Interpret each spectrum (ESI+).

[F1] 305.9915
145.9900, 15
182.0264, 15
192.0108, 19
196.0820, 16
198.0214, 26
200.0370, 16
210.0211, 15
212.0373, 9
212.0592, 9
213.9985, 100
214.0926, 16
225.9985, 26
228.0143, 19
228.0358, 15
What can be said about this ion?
Ranked ion formulas (unconfirmed): C9H8NO9S+ 0.17. Retention 504 s.

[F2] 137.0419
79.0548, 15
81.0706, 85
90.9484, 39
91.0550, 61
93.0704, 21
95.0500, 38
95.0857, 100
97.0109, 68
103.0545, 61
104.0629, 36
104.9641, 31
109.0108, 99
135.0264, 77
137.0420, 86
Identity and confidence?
Best ion formula, uncertain: C8H9S+. Retention 505 s.

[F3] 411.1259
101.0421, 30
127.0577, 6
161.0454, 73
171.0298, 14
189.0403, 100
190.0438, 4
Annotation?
Fragments with one fitting formula: 171.0298 C7H7O5+, 161.0454 C6H9O5+. Retention 505 s.

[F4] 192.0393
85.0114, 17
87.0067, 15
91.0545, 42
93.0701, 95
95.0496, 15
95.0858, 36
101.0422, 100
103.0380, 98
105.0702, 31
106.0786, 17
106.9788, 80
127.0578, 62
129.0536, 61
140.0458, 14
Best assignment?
Fragments with one fitting formula: 140.0458 C5H6N3O2+. Retention 506 s.

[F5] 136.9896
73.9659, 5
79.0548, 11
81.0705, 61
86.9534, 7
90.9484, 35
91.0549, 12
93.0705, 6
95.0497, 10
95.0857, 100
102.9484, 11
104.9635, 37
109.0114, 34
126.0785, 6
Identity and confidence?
Precursor loses CH4O to 104.9635, C2H6O to 90.9484. Retention 511 s.

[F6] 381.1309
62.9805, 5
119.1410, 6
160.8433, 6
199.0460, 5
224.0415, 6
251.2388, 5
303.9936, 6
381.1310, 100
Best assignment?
Best ion formula, uncertain: C20H22NaO6+. A better scan would help confirm this. Retention 531 s.

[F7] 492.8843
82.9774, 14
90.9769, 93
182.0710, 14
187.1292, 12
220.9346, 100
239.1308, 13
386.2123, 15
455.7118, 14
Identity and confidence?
Reads as inorganic or metal-containing ion. Retention 536 s.

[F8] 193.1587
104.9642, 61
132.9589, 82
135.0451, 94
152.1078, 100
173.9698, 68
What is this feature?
Best ion formula, uncertain: C13H21O+. Much of the strong signal is not assigned to this ion. Retention 558 s.

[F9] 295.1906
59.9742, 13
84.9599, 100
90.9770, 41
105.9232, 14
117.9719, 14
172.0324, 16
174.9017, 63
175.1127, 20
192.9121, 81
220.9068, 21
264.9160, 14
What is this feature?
Reads as inorganic or metal-containing ion. Retention 579 s.

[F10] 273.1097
54.8942, 4
55.0344, 4
90.9136, 4
90.9774, 8
100.1090, 4
111.9081, 5
136.0620, 100 C5H6N5+
148.0619, 45 C6H6N5+
180.9629, 4
209.2120, 4
234.0088, 5
Best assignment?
Best ion formula, uncertain: C12H13N6O2+. Retention 592 s.
Ranked candidates for C12H12N6O2 [M+H]+: N#CC1COC2C1OCC2n1cnc2c(N)ncnc21 (0.13) | other (0.87)

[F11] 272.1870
90.9773, 6
136.0629, 100 C5H6N5+
144.8255, 5
148.0630, 47 C6H6N5+
197.2465, 5
241.7986, 5
What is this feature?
Best ion formula, uncertain: C15H22N5+. Retention 593 s.
Ranked candidates for C15H21N5 [M+H]+: CC1(C)CC2CC(C)(CN2c2ncnc3[nH]cnc23)C1 (0.14) | other (0.86)

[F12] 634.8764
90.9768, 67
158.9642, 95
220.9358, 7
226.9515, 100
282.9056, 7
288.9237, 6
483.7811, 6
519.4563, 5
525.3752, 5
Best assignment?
Reads as inorganic or metal-containing ion. Retention 634 s.

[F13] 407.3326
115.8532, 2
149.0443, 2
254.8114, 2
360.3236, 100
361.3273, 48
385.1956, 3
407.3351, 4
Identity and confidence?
Ion formula C23H45NNaO3+; adduct and structure open. What was isolated is the M+1 isotope of that ion. Retention 645 s.

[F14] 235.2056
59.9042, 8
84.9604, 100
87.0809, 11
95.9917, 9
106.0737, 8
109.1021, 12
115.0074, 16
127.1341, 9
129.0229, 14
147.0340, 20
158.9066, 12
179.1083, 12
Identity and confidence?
Fragments with one fitting formula: 109.1021 C8H13+, 87.0809 C5H11O+. Retention 670 s.

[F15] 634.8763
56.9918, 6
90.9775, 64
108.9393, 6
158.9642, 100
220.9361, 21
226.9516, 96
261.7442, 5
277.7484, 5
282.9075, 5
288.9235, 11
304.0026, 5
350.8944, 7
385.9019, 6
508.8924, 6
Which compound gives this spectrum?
Reads as inorganic or metal-containing ion. Retention 675 s.

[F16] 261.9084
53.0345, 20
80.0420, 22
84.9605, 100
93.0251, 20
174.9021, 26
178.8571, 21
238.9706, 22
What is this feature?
Reads as inorganic or metal-containing ion. Retention 708 s.

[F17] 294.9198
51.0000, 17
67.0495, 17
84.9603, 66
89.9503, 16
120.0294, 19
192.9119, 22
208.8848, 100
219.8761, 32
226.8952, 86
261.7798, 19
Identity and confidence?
Reads as inorganic or metal-containing ion. Retention 729 s.

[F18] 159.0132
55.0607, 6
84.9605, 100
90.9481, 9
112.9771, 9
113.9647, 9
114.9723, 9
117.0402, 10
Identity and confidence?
Reads as inorganic or metal-containing ion. Retention 772 s.

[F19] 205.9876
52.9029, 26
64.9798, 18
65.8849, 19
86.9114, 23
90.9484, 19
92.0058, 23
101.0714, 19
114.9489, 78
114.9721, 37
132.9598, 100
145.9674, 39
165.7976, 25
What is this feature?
Reads as inorganic or metal-containing ion. Retention 780 s.

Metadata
Instrument: Thermo Fusion
Run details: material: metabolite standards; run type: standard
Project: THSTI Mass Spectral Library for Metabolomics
Keywords: metabolomics, standards
